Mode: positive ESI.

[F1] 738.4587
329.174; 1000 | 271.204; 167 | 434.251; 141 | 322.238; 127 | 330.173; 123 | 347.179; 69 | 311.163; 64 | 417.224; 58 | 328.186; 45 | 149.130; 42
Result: Tentative formulas, best first: C43H64NO9+ (score 0.16, explains 95%). Eluted at 6.7 min.

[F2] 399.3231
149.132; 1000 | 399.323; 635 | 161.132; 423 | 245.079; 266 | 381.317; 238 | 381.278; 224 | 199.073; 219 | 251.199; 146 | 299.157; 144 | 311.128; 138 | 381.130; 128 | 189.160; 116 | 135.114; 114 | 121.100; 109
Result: Tentative formulas, best first: C27H43O2+ (score 0.32, explains 52%); C22H43N2O4+ (score 0.09, explains 54%). Eluted at 6.7 min.

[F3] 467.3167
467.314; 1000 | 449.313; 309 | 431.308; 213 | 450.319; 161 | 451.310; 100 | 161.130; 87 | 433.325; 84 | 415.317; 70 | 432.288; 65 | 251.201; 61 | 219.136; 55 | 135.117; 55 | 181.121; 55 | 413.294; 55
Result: Neutral losses: H2S to 433.325. Eluted at 6.7 min.

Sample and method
Source: Euphorbia platyclada
Instrument: Maxis II q-TOF
Preparation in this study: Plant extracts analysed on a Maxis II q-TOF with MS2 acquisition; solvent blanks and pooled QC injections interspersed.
Title: Various plant parts
